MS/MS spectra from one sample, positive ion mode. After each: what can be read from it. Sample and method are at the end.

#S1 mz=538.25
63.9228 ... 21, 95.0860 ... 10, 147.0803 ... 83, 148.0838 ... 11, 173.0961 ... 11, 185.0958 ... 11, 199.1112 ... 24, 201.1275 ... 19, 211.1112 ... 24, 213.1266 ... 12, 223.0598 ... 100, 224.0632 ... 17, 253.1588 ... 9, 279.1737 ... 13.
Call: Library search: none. No formula scored well. By mass alone: 147.0803 C10H11O+, 95.0860 C7H11+. RT 4.4 min.

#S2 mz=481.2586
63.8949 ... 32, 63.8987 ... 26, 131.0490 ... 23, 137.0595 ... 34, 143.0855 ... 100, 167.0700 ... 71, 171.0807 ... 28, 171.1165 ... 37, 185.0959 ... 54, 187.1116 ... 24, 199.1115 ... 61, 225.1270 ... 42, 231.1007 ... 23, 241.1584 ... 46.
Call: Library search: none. No formula scored well. By mass alone: 143.0855 C11H11+, 131.0490 C9H7O+. RT 4.4 min.

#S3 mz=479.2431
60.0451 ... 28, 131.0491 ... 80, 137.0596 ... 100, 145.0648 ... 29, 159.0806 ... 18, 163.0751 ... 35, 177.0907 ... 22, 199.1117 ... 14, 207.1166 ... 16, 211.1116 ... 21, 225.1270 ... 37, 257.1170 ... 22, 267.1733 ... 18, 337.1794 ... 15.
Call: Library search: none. No formula scored well. By mass alone: 145.0648 C10H9O+. RT 4.5 min.

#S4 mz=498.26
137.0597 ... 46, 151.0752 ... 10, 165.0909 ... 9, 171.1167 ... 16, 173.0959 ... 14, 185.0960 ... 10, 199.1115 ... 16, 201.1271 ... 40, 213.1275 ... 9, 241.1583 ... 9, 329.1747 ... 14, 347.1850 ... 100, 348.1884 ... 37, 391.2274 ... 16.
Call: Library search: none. No formula scored well. By mass alone: 173.0959 C12H13O+, 171.1167 C13H15+. RT 4.5 min.

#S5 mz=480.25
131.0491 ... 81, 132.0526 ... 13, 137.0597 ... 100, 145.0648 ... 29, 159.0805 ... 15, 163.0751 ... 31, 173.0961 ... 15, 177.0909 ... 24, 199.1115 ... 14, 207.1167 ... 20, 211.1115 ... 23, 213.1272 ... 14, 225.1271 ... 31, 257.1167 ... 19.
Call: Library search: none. No formula scored well. By mass alone: 173.0961 C12H13O+, 145.0648 C10H9O+. RT 4.5 min.

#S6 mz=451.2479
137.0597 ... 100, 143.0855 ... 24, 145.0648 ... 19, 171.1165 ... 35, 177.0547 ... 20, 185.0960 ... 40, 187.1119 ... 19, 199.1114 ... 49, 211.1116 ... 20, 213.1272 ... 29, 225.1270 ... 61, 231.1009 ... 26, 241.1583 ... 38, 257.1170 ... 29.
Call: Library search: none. No formula scored well. By mass alone: 145.0648 C10H9O+, 143.0855 C11H11+. RT 4.5 min.

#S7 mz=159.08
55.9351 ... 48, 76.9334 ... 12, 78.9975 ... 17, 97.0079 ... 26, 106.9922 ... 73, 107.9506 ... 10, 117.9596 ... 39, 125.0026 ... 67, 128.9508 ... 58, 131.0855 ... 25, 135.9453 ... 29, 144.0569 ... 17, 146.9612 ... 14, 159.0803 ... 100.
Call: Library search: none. No formula scored well. By mass alone: 131.0855 C10H11+. RT 4.5 min.

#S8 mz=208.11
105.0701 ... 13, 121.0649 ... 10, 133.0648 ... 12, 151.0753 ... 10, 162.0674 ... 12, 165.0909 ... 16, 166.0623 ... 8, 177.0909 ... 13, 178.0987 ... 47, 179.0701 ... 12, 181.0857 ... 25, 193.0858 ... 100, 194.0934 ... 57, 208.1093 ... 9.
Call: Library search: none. No formula scored well. By mass alone: 121.0649 C8H9O+, 105.0701 C8H9+. RT 4.5 min.

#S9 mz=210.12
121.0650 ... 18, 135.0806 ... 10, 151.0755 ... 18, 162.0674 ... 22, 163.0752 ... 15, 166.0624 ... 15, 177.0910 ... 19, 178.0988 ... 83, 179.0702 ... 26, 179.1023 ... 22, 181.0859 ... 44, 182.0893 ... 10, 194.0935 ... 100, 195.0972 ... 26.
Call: Composition C12H17O3+; not identified further. What was isolated is the M+1 isotope of that ion. (p = 0.97). RT 4.5 min.

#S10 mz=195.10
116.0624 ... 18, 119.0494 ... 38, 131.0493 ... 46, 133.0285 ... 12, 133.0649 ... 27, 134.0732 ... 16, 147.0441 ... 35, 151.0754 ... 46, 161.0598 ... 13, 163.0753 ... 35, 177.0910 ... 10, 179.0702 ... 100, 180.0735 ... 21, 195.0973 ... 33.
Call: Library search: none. No formula scored well. RT 4.5 min.

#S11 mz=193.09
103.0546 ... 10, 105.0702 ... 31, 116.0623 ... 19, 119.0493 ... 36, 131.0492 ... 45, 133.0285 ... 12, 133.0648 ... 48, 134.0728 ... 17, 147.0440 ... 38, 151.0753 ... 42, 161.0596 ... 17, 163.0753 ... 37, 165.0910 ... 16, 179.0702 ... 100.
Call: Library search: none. No formula scored well. RT 4.5 min.

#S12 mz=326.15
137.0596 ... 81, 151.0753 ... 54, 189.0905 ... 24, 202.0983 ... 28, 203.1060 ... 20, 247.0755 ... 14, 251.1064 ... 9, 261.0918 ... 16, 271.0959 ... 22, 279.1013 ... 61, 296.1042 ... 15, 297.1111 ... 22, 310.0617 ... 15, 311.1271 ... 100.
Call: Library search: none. No formula scored well. RT 4.5 min.

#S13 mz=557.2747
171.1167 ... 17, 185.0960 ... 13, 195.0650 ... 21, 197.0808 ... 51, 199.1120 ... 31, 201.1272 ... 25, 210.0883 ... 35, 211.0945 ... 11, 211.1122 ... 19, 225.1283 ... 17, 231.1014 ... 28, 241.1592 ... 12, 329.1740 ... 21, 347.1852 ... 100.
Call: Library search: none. No formula scored well. By mass alone: 171.1167 C13H15+. RT 4.6 min.

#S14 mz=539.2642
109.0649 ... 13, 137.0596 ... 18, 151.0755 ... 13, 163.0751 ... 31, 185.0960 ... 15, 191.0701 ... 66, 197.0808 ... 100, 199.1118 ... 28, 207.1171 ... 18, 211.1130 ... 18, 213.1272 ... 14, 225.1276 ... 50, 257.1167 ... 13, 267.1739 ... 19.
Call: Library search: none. No formula scored well. By mass alone: 109.0649 C7H9O+. RT 4.6 min.

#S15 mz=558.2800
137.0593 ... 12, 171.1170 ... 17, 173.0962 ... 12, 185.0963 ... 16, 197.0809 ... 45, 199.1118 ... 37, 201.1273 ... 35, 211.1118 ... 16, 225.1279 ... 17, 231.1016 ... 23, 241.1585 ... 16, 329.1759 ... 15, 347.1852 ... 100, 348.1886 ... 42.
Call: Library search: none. No formula scored well. By mass alone: 171.1170 C13H15+. RT 4.6 min.

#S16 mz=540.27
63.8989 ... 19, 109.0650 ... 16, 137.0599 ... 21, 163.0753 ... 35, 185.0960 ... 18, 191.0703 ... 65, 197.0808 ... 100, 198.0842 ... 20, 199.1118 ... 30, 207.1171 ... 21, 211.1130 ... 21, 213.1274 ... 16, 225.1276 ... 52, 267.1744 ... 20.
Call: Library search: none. No formula scored well. By mass alone: 137.0599 C8H9O2+, 109.0650 C7H9O+. RT 4.6 min.

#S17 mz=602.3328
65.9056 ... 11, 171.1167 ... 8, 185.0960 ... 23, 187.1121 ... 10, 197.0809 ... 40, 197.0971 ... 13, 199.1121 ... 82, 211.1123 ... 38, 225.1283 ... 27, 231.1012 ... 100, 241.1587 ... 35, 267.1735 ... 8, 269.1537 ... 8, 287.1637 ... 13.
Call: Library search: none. No formula scored well. By mass alone: 171.1167 C13H15+. RT 4.6 min.

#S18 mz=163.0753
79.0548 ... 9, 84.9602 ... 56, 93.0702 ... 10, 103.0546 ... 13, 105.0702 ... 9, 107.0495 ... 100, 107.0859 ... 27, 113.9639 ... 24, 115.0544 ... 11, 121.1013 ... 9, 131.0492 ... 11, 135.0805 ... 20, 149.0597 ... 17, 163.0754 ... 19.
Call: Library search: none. No formula scored well. By mass alone: 135.0805 C9H11O+, 115.0544 C9H7+, 107.0859 C8H11+, 107.0495 C7H7O+, 105.0702 C8H9+, 103.0546 C8H7+, 93.0702 C7H9+, 79.0548 C6H7+. RT 4.6 min.

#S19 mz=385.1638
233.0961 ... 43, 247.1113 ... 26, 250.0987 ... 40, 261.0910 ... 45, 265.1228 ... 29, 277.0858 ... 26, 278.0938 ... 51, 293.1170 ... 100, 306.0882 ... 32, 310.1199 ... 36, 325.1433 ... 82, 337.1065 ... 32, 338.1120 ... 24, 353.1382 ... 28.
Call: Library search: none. No formula scored well. RT 4.6 min.

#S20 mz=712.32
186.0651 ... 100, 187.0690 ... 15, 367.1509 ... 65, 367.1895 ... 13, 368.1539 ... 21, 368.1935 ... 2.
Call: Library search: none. No formula scored well. RT 4.6 min.

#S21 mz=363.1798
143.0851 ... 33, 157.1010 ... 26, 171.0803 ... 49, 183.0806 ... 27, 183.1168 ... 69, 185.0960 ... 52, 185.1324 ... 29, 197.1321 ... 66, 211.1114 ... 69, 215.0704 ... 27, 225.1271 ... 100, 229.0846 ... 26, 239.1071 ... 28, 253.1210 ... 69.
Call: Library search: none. No formula scored well. By mass alone: 171.0803 C12H11O+, 157.1010 C12H13+. RT 4.6 min.

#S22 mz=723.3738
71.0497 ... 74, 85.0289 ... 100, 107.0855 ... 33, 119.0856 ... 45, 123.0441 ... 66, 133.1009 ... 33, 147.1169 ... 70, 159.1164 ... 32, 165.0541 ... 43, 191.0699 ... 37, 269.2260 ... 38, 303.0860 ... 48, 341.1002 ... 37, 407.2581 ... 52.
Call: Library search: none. No formula scored well. By mass alone: 147.1169 C11H15+, 133.1009 C10H13+, 123.0441 C7H7O2+, 119.0856 C9H11+, 107.0855 C8H11+, 85.0289 C4H5O2+, 71.0497 C4H7O+. RT 4.7 min.

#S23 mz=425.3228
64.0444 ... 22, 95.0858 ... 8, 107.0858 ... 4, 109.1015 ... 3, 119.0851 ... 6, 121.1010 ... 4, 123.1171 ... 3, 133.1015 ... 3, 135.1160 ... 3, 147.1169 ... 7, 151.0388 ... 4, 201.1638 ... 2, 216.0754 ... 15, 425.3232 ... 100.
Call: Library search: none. No formula scored well. By mass alone: 151.0388 C8H7O3+, 147.1169 C11H15+, 133.1015 C10H13+, 123.1171 C9H15+, 121.1010 C9H13+, 109.1015 C8H13+, 107.0858 C8H11+, 95.0858 C7H11+. RT 4.7 min.

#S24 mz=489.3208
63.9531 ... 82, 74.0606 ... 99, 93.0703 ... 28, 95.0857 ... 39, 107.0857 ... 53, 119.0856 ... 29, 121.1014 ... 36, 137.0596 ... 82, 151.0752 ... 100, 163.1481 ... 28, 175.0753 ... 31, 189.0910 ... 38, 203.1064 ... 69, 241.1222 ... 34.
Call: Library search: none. No formula scored well. By mass alone: 163.1481 C12H19+, 121.1014 C9H13+, 119.0856 C9H11+, 107.0857 C8H11+, 95.0857 C7H11+, 93.0703 C7H9+, 74.0606 C3H8NO+. RT 4.7 min.

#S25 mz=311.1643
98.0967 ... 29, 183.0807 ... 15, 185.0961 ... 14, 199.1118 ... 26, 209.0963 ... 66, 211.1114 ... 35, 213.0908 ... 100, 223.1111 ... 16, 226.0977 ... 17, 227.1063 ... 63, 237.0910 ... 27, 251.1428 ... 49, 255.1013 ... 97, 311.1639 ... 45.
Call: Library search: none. No formula scored well. By mass alone: 98.0967 C6H12N+. RT 4.7 min.

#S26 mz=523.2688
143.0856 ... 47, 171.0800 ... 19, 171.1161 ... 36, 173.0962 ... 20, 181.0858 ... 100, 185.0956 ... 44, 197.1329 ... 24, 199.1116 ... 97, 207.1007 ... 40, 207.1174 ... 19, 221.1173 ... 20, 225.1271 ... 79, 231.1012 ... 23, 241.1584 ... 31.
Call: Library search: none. No formula scored well. By mass alone: 143.0856 C11H11+. RT 4.8 min.

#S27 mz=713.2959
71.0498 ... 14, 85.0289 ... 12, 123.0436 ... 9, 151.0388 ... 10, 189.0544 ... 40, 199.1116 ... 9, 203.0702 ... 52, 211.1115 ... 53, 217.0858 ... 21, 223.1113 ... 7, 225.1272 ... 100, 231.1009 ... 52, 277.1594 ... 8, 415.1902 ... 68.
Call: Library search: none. No formula scored well. By mass alone: 151.0388 C8H7O3+, 85.0289 C4H5O2+, 71.0498 C4H7O+. RT 4.8 min.

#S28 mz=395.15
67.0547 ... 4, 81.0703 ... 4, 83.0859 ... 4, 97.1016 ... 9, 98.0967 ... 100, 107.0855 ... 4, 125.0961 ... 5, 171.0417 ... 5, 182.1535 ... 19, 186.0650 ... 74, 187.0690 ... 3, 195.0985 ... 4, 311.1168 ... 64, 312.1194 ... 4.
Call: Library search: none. No formula scored well. By mass alone: 125.0961 C8H13O+, 98.0967 C6H12N+, 97.1016 C7H13+. RT 4.8 min.

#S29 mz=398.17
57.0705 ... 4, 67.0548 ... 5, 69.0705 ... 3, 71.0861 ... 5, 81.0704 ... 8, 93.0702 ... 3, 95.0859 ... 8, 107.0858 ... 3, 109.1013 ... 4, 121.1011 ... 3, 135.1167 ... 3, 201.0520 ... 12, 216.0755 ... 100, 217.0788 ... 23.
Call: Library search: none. No formula scored well. By mass alone: 95.0859 C7H11+, 81.0704 C6H9+. RT 4.8 min.

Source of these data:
Organism: Euphorbiaceae
Acquired on: Q-Exactive Plus
Study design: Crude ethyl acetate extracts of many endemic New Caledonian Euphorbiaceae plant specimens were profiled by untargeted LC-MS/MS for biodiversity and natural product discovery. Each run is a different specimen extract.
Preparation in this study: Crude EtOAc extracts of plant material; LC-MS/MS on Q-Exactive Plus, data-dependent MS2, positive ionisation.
Method: Q-Exactive Plus, ddMS2, positive mode
Material: plant crude extract
Setting: New Caledonia
Extract: ethyl acetate
Data set: New Caledonian Euphorbiaceae part2
